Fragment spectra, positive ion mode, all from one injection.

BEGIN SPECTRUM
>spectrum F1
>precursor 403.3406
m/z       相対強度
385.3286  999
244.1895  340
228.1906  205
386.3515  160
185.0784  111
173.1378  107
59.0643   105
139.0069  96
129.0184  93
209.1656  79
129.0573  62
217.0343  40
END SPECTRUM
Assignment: The ion is C23H47O5+. This scan alone may not settle the call. Retention 214 s.

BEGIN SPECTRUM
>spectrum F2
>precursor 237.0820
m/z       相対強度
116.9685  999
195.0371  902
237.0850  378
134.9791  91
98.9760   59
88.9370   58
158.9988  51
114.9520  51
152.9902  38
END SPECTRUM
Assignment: Likely calcium adduct ion: CaC8H21O3S+. (p = 0.93). Retention 229 s.

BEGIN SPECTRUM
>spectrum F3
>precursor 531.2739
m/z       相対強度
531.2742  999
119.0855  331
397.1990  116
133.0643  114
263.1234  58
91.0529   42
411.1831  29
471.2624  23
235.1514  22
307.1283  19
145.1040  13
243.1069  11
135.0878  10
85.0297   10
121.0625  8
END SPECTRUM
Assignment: Best ion formula, uncertain: C33H39O6+. This ion alone may not settle the call. (p = 0.82). Retention 220 s.

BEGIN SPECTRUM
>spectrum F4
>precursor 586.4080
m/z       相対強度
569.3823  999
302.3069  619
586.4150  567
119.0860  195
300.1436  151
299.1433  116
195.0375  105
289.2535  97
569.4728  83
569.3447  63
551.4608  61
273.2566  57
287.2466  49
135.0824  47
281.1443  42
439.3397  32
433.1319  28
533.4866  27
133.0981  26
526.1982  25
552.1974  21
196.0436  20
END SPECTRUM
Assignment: Mass differences fit NH3 to 569.3823. By mass alone: 119.0860 C9H11+. Retention 199 s.

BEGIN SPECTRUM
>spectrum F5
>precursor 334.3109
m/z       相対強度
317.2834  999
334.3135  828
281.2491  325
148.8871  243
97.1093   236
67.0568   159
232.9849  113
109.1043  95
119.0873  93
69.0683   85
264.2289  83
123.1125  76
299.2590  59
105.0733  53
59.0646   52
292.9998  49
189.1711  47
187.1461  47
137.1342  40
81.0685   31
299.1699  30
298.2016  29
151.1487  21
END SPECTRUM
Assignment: Best ion formula, uncertain: C22H40NO+. Retention 198 s.

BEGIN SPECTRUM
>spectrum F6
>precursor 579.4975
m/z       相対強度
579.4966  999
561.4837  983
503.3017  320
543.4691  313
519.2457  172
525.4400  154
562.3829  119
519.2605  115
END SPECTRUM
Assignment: Best ion formula, uncertain: C36H67O5+. This scan alone may not settle the call. Retention 197 s.

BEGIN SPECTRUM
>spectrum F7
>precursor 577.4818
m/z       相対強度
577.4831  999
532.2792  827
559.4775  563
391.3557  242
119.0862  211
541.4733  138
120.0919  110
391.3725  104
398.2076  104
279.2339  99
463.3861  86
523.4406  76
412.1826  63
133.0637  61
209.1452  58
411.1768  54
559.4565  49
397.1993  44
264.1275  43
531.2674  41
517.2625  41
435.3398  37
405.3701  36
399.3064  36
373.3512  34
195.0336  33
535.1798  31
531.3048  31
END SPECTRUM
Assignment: Best ion formula, uncertain: C36H65O5+. This scan alone may not settle the call. Retention 214 s.

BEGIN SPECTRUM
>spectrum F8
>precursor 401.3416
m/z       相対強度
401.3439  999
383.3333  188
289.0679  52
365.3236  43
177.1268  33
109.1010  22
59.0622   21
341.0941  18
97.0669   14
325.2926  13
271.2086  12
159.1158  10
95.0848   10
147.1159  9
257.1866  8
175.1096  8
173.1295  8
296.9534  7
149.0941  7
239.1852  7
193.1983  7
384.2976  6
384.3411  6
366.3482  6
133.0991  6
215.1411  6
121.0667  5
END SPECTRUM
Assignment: Mass differences fit H2O to 383.3333, 2 H2O to 365.3236. The ion is C27H45O2+. This scan alone may not settle the call. (p = 0.97). Retention 233 s.
Chance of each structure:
- alfacalcidol, C=C1C(=CC=C2CCCC3(C)C2CCC3C(C)CCCC(C)C)CC(O)CC1O as [M+H]+ (24%)
- 7-Dehydrocholesterol 5,6-oxide, CC(C)CCCC(C)C1CCC2C3=CC4OC45CC(O)CCC5(C)C3CCC21C as [M+H]+ (10%)
- cholestan-6-oxo-3,5-diol (LMST01010126), CC(C)CCCC(C)C1CCC2C3CC(=O)C4(O)CC(O)CCC4(C)C3CCC12C as [M+H-H2O]+ (7%)
- Cholesta-5,7-diene-1,3-diol, CC(C)CCCC(C)C1CCC2C3=CC=C4CC(O)CC(O)C4(C)C3CCC21C as [M+H]+ (5%)
- not listed (54%)

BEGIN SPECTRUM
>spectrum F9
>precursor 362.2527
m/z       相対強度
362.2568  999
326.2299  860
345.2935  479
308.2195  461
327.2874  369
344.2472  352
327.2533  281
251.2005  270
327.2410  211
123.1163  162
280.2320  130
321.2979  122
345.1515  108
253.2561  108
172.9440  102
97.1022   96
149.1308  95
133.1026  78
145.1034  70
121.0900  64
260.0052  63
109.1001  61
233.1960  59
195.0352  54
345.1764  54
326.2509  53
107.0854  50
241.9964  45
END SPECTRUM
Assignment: The ion is C18H36NO6+. This scan alone may not settle the call. Retention 225 s.

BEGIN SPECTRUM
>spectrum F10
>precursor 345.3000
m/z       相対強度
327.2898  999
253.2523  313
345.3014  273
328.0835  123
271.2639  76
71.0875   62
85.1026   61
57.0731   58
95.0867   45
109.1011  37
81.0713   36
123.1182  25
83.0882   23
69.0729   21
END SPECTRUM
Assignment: Mass differences fit H2O to 327.2898. A weak lead: MG 17:0, C20H40O4, [M+H]+. (p = 0.62). Retention 193 s.

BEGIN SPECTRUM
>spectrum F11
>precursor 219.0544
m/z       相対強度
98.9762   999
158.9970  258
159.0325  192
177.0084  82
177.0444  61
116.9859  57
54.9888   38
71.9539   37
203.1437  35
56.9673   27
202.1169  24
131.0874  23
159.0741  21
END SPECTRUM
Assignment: Reads as metal adduct ion. (p = 0.60). Retention 217 s.

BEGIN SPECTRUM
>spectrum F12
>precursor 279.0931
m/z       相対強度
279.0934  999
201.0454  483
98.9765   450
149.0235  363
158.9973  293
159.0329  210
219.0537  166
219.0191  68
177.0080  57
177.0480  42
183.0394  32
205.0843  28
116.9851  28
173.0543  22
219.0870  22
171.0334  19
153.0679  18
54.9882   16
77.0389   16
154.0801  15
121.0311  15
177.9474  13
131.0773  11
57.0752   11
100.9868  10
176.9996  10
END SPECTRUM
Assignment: The ion is C18H16OP+. Retention 213 s.

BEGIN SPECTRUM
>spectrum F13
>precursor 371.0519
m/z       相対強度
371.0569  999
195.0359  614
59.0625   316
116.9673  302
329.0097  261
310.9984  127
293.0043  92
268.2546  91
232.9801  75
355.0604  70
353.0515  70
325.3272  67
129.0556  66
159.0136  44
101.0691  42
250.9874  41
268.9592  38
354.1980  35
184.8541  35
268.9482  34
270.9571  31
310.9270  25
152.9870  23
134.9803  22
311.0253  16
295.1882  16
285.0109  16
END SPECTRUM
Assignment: Reads as metal adduct ion. This scan alone may not settle the call. (p = 0.71). Retention 209 s.

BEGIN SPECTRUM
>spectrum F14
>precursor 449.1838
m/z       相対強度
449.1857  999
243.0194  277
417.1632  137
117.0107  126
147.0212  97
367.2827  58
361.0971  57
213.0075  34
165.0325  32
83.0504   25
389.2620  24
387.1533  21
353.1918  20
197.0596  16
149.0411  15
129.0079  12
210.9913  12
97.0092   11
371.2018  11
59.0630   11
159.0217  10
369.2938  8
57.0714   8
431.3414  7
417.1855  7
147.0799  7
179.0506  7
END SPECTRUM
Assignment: Best ion formula, uncertain: C20H35O7P2+. (p = 0.58). Retention 194 s.

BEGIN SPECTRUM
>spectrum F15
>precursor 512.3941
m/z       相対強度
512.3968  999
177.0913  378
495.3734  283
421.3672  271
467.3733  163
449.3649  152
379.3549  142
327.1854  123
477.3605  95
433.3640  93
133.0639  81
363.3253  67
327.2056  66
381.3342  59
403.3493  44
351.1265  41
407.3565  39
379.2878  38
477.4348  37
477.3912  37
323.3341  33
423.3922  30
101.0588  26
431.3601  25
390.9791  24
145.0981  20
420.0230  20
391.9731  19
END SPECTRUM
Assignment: Mass differences fit H2O + NH3 to 477.3605, CH3NO to 467.3733. C29H54NO6+; most likely C29H50O6 as [M+NH4]+. No structure assigned. This scan alone may not settle the call. (p = 0.82). Retention 236 s.

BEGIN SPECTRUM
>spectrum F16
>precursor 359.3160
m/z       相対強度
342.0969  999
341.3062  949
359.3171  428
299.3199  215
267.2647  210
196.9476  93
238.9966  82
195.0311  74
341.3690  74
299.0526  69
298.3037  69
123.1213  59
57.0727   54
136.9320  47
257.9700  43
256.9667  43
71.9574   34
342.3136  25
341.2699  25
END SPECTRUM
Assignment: Mass differences fit H2O to 341.3062. The ion is C21H43O4+. This scan alone may not settle the call. Retention 227 s.

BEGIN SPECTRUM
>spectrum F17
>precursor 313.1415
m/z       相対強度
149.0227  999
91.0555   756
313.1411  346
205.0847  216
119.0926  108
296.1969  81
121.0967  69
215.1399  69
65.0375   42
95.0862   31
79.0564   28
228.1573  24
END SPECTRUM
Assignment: [M+H]+ of C19H20O4; a weak lead is Benzyl butyl phthalate, CCCCOC(=O)c1ccccc1C(=O)OCc1ccccc1 or something close to it. This scan alone may not settle the call. (p = 0.64). Retention 219 s.
Chance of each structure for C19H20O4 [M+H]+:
- Benzyl butyl phthalate, CCCCOC(=O)c1ccccc1C(=O)OCc1ccccc1 (30%)
- not listed (70%)

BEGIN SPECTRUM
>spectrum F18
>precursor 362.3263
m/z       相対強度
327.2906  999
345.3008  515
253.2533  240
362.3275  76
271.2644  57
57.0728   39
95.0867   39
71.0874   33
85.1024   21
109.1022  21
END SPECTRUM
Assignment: Mass differences fit NH3 to 345.3008, H2O + NH3 to 327.2906. Probably MG 17:0, C20H40O4, as [M+NH4]+. (p = 0.83). Retention 194 s.

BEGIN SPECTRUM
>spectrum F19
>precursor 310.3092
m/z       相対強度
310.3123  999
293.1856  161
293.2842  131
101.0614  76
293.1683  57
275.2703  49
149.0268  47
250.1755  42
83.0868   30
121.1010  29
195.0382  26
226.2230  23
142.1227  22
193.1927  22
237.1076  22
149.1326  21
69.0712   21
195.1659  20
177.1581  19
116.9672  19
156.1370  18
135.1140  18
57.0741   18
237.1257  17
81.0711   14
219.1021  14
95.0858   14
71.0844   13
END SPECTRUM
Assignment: Mass differences fit NH3 to 293.2842. Best ion formula, uncertain: C20H40NO+. Retention 224 s.

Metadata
Organism: Homo sapiens
Study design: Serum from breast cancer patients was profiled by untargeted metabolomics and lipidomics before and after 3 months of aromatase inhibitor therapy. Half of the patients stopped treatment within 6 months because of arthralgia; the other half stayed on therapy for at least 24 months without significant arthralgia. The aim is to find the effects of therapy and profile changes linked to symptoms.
Method: positive mode
Material: serum
Clinical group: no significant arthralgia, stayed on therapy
Treatment: aromatase inhibitor therapy
Time: 3 months
Data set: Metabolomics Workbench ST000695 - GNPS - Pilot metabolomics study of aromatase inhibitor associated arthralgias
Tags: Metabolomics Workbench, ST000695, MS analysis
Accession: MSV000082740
